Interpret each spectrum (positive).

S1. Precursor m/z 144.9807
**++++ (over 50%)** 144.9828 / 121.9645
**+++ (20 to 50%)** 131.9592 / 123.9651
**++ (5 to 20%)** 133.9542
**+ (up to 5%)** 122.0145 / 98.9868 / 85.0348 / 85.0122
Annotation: Likely inorganic or metal-containing ion. It comes off at 531 s.

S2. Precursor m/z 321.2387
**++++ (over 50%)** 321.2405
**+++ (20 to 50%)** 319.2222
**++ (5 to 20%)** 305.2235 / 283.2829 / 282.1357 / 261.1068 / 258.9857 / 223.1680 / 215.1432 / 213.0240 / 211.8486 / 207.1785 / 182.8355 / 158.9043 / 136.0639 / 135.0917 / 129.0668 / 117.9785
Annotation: Ion formula C18H34NaO3+; adduct and structure open. This ion alone may not settle the call. It comes off at 531 s.

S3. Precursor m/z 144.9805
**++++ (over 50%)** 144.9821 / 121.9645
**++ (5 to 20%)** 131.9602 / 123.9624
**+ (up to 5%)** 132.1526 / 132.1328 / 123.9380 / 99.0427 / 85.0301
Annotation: Likely inorganic or metal-containing ion. It comes off at 532 s.

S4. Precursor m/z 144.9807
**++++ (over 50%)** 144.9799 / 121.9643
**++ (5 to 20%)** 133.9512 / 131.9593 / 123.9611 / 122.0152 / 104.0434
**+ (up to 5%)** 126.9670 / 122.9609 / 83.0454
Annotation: Likely inorganic or metal-containing ion. It comes off at 533 s.

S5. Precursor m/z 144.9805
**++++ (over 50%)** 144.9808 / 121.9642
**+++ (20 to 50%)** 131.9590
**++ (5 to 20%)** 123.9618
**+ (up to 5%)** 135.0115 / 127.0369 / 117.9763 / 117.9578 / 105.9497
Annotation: Likely inorganic or metal-containing ion. It comes off at 536 s.

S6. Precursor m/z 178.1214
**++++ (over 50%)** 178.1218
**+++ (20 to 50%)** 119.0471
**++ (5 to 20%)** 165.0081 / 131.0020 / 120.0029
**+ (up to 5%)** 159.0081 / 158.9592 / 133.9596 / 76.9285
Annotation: Ion formula C11H16NO+; adduct and structure open. A better scan would help confirm this. It comes off at 536 s.

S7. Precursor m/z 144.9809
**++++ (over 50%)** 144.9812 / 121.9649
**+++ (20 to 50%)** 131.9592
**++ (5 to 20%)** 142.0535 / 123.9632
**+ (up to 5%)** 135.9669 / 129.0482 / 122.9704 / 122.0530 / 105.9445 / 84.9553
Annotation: Likely inorganic or metal-containing ion. It comes off at 537 s.

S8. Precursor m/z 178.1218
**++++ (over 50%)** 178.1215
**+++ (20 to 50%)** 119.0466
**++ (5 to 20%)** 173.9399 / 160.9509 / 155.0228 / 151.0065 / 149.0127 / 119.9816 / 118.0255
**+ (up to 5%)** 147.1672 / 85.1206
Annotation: Ion formula C11H16NO+; adduct and structure open. A better scan would help confirm this. It comes off at 538 s.

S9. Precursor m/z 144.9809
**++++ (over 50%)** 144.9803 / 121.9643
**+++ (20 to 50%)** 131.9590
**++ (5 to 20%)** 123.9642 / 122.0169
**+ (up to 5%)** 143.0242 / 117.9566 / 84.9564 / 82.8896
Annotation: Likely inorganic or metal-containing ion. It comes off at 543 s.

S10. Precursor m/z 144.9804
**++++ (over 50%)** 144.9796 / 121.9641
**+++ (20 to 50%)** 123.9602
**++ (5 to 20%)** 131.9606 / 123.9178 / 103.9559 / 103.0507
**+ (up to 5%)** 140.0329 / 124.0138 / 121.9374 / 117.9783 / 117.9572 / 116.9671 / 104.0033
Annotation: Likely inorganic or metal-containing ion. It comes off at 545 s.

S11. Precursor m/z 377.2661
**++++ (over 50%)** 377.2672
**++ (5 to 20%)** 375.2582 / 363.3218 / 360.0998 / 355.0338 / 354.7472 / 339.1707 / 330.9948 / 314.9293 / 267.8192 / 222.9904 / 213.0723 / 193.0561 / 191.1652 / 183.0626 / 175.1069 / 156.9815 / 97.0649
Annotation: Tentative composition C23H37O4+. A better scan would help confirm this. It comes off at 546 s.

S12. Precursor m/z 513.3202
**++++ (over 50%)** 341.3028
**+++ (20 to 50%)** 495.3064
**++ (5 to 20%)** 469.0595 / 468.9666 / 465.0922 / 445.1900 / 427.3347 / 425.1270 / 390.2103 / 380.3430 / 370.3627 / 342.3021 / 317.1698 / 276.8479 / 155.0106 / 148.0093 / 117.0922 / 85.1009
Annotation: Tentatively the lipid LPG 18:0 (C24H49O9P, [M+H]+). A better scan would help confirm this. It comes off at 547 s.
Fragment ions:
85.1009: C6H13+
317.1698: C12H30O7P+ (loss of C12H20O2)
341.3028: C21H41O3+ (loss of C3H9O6P)
495.3064: C24H48O8P+ (loss of H2O)

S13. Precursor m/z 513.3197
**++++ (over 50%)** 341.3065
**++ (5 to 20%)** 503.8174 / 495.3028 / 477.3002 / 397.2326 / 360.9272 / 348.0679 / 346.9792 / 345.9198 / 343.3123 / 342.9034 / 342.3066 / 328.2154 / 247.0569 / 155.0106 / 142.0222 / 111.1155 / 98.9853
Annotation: Ion formula C24H50O9P+; adduct and structure open. It comes off at 548 s.

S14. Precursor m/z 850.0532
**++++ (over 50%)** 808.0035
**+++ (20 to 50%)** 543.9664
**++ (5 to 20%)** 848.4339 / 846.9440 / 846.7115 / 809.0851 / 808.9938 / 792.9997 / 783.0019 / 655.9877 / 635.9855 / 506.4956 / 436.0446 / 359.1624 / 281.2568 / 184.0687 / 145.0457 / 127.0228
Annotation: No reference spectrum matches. Formula: undetermined. Mass differences fit C3H6 to 808.0035. It comes off at 550 s.

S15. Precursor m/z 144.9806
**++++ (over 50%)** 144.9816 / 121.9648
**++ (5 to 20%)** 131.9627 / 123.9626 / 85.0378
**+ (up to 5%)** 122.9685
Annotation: Likely inorganic or metal-containing ion. It comes off at 551 s.

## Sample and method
Organism: Mus musculus
MS platform: maXis
Preparation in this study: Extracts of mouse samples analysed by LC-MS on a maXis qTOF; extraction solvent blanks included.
This injection: model: MUP-uPA; genotype: Iga knockout
Data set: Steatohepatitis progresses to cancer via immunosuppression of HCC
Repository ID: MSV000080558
